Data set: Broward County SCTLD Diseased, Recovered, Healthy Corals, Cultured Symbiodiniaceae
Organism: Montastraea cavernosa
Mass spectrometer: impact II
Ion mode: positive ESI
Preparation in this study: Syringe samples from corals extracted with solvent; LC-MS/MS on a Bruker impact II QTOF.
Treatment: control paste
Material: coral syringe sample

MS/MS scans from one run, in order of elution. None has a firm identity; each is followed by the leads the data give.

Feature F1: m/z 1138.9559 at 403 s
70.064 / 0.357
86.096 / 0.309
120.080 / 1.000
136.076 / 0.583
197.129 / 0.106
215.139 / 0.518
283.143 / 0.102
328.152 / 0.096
Small ions: 136.076 C8H10NO+, 120.080 C8H10N+, 86.096 C5H12N+. Often a marker: 136.076 (tyrosine immonium), 120.080 (phenylalanine immonium), 86.096 (leucine or isoleucine immonium); isomers are possible.

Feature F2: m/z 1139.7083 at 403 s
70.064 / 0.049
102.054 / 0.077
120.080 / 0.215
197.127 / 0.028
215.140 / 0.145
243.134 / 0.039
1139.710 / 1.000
Small ions: 120.080 C8H10N+, 102.054 C4H8NO2+, 70.064 C4H8N+. Often a marker: 120.080 (phenylalanine immonium), 70.064 (proline immonium); isomers are possible.

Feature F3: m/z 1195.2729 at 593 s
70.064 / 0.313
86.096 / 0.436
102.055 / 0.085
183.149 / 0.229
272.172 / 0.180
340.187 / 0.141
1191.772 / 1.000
Small ions: 102.055 C4H8NO2+, 86.096 C5H12N+. Often a marker: 86.096 (leucine or isoleucine immonium); isomers are possible.
